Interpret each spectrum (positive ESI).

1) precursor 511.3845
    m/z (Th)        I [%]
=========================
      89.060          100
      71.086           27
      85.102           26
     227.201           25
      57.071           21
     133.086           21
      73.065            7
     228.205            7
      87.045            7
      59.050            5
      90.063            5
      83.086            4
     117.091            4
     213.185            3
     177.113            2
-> Small ions: 89.060 C4H9O2+, 87.045 C4H7O2+, 85.102 C6H13+, 73.065 C4H9O+, 71.086 C5H11+, 57.071 C4H9+. Commonly read as 89.060 (polyethylene glycol unit), though other structures fit. Eluted at 1725 s.

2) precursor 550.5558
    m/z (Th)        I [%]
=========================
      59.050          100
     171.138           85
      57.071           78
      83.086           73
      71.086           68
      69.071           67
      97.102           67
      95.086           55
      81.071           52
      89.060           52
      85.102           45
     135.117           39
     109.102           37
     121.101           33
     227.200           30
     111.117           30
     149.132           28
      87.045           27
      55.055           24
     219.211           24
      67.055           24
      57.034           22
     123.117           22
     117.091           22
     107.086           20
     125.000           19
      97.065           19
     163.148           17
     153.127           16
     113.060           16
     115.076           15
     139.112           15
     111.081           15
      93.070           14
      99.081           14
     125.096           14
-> Small ions: 149.132 C11H17+, 135.117 C10H15+, 123.117 C9H15+, 121.101 C9H13+, 117.091 C6H13O2+, 113.060 C6H9O2+, 111.117 C8H15+, 111.081 C7H11O+, 109.102 C8H13+, 107.086 C8H11+, 99.081 C6H11O+, 97.102 C7H13+, 97.065 C6H9O+, 95.086 C7H11+, 93.070 C7H9+, 89.060 C4H9O2+, 87.045 C4H7O2+, 85.102 C6H13+, 83.086 C6H11+, 81.071 C6H9+, 71.086 C5H11+, 69.071 C5H9+, 67.055 C5H7+, 59.050 C3H7O+, 57.071 C4H9+, 57.034 C3H5O+, 55.055 C4H7+. Commonly read as 89.060 (polyethylene glycol unit), though other structures fit. Eluted at 1724 s.

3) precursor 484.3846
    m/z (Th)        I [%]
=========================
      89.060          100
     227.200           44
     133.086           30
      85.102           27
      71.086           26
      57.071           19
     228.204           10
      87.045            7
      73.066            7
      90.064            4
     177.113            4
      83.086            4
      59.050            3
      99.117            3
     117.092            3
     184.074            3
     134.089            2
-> Small ions: 89.060 C4H9O2+, 87.045 C4H7O2+, 85.102 C6H13+, 73.066 C4H9O+, 71.086 C5H11+, 57.071 C4H9+. Commonly read as 89.060 (polyethylene glycol unit), though other structures fit. Eluted at 1724 s.

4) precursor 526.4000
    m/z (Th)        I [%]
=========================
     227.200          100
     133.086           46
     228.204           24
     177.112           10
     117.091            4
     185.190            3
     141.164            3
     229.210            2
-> Unknown. Eluted at 1726 s.

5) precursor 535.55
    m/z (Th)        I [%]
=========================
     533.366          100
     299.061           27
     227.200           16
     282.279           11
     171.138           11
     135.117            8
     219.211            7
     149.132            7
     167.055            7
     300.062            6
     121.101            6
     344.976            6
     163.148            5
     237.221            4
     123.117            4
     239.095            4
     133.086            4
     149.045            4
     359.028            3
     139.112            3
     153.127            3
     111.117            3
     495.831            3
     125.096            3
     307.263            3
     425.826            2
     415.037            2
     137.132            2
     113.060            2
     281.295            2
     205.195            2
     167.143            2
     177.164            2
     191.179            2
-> Small ions: 149.132 C11H17+, 135.117 C10H15+, 121.101 C9H13+. Eluted at 1725 s.

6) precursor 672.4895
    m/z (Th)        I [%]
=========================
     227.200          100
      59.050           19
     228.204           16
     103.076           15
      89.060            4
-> Small ions: 103.076 C5H11O2+, 59.050 C3H7O+. Eluted at 1727 s.

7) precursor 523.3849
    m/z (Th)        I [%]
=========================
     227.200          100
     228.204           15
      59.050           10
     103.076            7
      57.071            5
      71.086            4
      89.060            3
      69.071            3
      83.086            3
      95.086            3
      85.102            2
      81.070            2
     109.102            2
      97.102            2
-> Small ions: 103.076 C5H11O2+, 59.050 C3H7O+. Eluted at 1724 s.

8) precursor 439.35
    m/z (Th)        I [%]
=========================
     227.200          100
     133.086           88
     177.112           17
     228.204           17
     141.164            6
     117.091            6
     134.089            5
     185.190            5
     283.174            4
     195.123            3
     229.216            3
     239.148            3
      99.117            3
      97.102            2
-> Small ions: 141.164 C10H21+, 117.091 C6H13O2+. Eluted at 1725 s.

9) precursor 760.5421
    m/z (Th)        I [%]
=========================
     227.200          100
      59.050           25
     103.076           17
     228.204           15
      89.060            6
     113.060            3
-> Small ions: 103.076 C5H11O2+, 89.060 C4H9O2+, 59.050 C3H7O+. Eluted at 1725 s.

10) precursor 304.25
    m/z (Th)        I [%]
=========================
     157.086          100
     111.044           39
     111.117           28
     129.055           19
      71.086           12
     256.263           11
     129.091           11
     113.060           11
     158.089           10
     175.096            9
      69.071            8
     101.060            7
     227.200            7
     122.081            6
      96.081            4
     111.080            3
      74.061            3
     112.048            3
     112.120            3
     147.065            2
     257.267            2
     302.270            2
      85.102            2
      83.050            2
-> Small ions: 122.081 C4H12NO3+, 111.117 C8H15+, 101.060 C5H9O2+, 71.086 C5H11+, 69.071 C5H9+. Eluted at 1726 s.

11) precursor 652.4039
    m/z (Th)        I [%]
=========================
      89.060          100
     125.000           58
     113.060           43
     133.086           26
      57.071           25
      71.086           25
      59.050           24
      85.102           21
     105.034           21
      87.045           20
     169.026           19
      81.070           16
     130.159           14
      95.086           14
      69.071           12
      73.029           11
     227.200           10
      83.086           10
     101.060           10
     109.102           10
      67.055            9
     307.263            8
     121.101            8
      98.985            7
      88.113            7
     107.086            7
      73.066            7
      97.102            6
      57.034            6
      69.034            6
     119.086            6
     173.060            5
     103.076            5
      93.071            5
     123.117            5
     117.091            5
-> Small ions: 130.159 C8H20N+, 123.117 C9H15+, 121.101 C9H13+, 119.086 C9H11+, 113.060 C6H9O2+, 109.102 C8H13+, 107.086 C8H11+, 103.076 C5H11O2+, 101.060 C5H9O2+, 97.102 C7H13+, 95.086 C7H11+, 93.071 C7H9+, 89.060 C4H9O2+, 88.113 C5H14N+, 87.045 C4H7O2+, 85.102 C6H13+, 83.086 C6H11+, 81.070 C6H9+, 73.066 C4H9O+, 73.029 C3H5O2+, 71.086 C5H11+, 69.071 C5H9+, 69.034 C4H5O+, 67.055 C5H7+, 59.050 C3H7O+, 57.071 C4H9+, 57.034 C3H5O+. Commonly read as 89.060 (polyethylene glycol unit), though other structures fit. Eluted at 1725 s.

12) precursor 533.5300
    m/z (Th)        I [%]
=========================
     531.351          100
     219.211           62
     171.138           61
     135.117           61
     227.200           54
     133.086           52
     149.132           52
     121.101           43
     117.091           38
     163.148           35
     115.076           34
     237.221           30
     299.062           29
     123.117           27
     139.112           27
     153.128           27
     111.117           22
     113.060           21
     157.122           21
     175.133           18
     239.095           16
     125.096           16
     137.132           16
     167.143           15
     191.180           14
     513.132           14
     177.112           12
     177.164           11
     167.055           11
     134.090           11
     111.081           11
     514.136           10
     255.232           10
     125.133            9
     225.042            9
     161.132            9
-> Small ions: 163.148 C12H19+, 149.132 C11H17+, 135.117 C10H15+, 125.133 C9H17+, 123.117 C9H15+, 121.101 C9H13+, 117.091 C6H13O2+, 115.076 C6H11O2+, 113.060 C6H9O2+, 111.117 C8H15+, 111.081 C7H11O+. Eluted at 1724 s.

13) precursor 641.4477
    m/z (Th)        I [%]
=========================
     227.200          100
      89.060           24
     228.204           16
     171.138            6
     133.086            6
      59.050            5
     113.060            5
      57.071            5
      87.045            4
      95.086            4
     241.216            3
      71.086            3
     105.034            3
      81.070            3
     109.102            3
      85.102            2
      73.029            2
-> Small ions: 113.060 C6H9O2+, 89.060 C4H9O2+, 59.050 C3H7O+, 57.071 C4H9+. Commonly read as 89.060 (polyethylene glycol unit), though other structures fit. Eluted at 1728 s.

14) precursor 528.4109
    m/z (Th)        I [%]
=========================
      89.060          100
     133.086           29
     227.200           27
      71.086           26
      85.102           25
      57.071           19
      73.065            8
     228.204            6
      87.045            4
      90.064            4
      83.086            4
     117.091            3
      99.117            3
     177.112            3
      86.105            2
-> Small ions: 89.060 C4H9O2+, 85.102 C6H13+, 73.065 C4H9O+, 71.086 C5H11+, 57.071 C4H9+. Commonly read as 89.060 (polyethylene glycol unit), though other structures fit. Eluted at 1726 s.

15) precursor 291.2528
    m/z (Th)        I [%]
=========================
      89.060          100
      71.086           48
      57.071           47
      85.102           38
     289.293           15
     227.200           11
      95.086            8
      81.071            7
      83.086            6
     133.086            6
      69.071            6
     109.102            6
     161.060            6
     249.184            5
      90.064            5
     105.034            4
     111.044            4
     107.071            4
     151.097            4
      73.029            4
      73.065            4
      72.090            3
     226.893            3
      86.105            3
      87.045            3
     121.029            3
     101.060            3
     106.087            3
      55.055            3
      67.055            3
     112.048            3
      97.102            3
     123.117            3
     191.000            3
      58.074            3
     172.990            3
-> Small ions: 89.060 C4H9O2+, 85.102 C6H13+, 83.086 C6H11+, 81.071 C6H9+, 71.086 C5H11+, 69.071 C5H9+, 57.071 C4H9+. Commonly read as 89.060 (polyethylene glycol unit), though other structures fit. Eluted at 1726 s.

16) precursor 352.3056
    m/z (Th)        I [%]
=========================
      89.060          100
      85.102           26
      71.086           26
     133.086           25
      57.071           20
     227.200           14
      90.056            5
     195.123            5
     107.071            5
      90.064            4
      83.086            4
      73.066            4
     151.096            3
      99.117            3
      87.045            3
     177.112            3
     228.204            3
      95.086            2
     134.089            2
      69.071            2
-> Small ions: 90.056 C3H8NO2+, 89.060 C4H9O2+, 85.102 C6H13+, 71.086 C5H11+, 57.071 C4H9+. Commonly read as 89.060 (polyethylene glycol unit), though other structures fit. Eluted at 1726 s.

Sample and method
Source: Theonella swinhoei
Instrument: Q Exactive
Preparation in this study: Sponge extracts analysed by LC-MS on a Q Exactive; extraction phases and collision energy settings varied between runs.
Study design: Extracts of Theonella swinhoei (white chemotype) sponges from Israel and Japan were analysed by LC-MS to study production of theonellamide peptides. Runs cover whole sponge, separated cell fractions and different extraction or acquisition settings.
Project: Theonella swinhoei (white chemotype)
MassIVE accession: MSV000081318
